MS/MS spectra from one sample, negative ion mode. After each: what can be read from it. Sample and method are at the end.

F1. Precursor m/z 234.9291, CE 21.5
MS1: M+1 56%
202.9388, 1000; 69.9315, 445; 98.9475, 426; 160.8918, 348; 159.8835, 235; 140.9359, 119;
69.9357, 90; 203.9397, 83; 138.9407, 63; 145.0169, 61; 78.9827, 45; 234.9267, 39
Reads as inorganic or metal-containing ion. (p = 0.80). RT = 32.0 min

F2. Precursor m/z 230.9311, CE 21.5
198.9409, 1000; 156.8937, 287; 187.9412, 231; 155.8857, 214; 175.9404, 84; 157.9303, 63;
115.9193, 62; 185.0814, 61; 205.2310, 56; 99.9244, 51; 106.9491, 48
Reads as inorganic or metal-containing ion. (p = 0.80). RT = 31.9 min

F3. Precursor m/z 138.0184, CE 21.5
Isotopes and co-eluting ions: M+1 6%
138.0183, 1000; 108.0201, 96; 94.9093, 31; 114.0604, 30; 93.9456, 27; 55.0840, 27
Reads as inorganic or metal-containing ion. This scan alone may not settle the call. (p = 0.78). RT = 32.0 min

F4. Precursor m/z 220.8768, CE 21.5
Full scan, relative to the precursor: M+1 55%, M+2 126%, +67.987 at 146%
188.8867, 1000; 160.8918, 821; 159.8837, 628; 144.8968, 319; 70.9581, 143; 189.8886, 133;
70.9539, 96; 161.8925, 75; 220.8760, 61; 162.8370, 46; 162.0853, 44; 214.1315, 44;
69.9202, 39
Reads as inorganic or metal-containing ion. (p = 0.80). RT = 31.9 min

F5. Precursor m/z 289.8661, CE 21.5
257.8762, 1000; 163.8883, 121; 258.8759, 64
Reads as inorganic or metal-containing ion. This scan alone may not settle the call. (p = 0.78). RT = 32.0 min

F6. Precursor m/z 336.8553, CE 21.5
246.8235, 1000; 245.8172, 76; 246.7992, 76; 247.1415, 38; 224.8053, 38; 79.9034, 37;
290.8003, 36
Reads as inorganic or metal-containing ion. This scan alone may not settle the call. (p = 0.78). RT = 32.0 min

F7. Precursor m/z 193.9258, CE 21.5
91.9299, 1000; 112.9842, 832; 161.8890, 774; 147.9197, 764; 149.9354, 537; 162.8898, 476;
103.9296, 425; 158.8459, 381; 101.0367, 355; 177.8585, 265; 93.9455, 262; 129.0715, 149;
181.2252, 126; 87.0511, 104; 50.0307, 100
Reads as inorganic or metal-containing ion. (p = 0.80) The spectrum may be mixed. RT = 31.9 min

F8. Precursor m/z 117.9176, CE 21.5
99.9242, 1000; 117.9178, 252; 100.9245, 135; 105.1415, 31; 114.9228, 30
Reads as inorganic or metal-containing ion. (p = 0.65) The spectrum may be mixed. RT = 32.0 min

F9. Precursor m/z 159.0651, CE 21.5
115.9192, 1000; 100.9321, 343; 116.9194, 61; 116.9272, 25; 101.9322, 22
Reads as inorganic or metal-containing ion. (p = 0.80) The spectrum may be mixed. RT = 31.9 min

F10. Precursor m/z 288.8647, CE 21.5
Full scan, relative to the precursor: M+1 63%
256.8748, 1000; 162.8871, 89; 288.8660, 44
Reads as inorganic or metal-containing ion. This scan alone may not settle the call. (p = 0.78). RT = 32.0 min

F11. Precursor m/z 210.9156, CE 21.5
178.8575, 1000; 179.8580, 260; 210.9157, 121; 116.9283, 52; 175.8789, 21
Reads as inorganic or metal-containing ion. (p = 0.80) The spectrum may be mixed. RT = 32.1 min

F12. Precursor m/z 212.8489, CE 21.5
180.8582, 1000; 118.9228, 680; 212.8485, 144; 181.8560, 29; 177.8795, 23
Reads as inorganic or metal-containing ion. (p = 0.80) The spectrum may be mixed. RT = 31.9 min

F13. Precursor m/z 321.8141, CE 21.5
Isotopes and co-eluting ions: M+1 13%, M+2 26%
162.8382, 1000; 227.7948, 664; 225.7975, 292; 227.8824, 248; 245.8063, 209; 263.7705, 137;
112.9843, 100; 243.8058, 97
Reads as inorganic or metal-containing ion. (p = 0.80). RT = 32.0 min

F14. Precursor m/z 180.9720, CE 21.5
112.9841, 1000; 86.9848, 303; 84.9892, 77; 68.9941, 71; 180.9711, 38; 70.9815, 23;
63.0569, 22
Reads as inorganic or metal-containing ion. (p = 0.80) The spectrum may be mixed. RT = 32.1 min

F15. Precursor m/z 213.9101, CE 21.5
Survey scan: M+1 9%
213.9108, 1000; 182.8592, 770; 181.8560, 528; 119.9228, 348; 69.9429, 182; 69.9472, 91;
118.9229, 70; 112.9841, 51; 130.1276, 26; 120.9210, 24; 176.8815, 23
Reads as inorganic or metal-containing ion. (p = 0.80). RT = 32.0 min

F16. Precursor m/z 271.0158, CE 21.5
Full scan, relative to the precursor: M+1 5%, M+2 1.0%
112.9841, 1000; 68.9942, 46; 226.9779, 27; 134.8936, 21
Reads as inorganic or metal-containing ion. (p = 0.80). RT = 32.1 min

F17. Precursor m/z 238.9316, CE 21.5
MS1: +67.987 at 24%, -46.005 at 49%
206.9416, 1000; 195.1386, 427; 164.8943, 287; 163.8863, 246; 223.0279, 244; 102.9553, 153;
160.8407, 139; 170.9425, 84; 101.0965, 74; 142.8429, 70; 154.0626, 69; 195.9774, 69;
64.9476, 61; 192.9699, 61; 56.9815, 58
Reads as inorganic or metal-containing ion. (p = 0.80). RT = 31.9 min

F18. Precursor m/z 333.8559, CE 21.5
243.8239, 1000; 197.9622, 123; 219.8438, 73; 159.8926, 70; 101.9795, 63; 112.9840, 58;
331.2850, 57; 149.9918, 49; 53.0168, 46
Reads as inorganic or metal-containing ion. (p = 0.80). RT = 31.9 min

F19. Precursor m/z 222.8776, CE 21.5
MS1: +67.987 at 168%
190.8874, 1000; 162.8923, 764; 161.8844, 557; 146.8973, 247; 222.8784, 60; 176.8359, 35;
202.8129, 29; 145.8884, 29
Reads as inorganic or metal-containing ion. (p = 0.80). RT = 32.0 min

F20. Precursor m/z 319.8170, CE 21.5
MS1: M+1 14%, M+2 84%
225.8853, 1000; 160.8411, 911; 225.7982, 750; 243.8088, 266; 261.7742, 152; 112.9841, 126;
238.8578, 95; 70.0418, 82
Reads as inorganic or metal-containing ion. (p = 0.80). RT = 32.0 min

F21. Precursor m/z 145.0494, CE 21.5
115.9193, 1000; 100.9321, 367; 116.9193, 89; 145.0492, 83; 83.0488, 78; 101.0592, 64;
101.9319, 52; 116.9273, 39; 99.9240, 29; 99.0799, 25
Reads as inorganic or metal-containing ion. (p = 0.80) The spectrum may be mixed. RT = 32.0 min

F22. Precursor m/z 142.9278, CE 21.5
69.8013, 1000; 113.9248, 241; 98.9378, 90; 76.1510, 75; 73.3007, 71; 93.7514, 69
Reads as inorganic or metal-containing ion. This scan alone may not settle the call. (p = 0.78) The spectrum may be mixed. RT = 32.0 min

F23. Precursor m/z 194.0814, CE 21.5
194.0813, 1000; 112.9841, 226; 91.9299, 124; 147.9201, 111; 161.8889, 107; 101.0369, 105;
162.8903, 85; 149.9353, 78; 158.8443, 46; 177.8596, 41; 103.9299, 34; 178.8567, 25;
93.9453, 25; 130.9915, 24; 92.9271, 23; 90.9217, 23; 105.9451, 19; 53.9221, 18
Reads as inorganic or metal-containing ion. This scan alone may not settle the call. (p = 0.78) The spectrum may be mixed. RT = 32.1 min

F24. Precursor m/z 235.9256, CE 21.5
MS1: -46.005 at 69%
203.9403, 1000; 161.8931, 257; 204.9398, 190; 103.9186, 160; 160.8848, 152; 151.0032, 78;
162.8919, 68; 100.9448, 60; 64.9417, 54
Reads as inorganic or metal-containing ion. (p = 0.80). RT = 32.0 min

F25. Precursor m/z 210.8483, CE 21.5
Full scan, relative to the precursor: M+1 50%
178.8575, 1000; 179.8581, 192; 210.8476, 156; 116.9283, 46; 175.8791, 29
Reads as inorganic or metal-containing ion. (p = 0.80). RT = 32.0 min

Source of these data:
Organism or sample type: Solanum lycopersicum
MS platform: Thermo Q Exactive Plus Orbitrap
Strain: Moneymaker
Treatment: hypoxia (48 h waterlogging)
Extract: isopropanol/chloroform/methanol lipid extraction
Method: C30 reversed phase, negative mode
Material: roots
Sample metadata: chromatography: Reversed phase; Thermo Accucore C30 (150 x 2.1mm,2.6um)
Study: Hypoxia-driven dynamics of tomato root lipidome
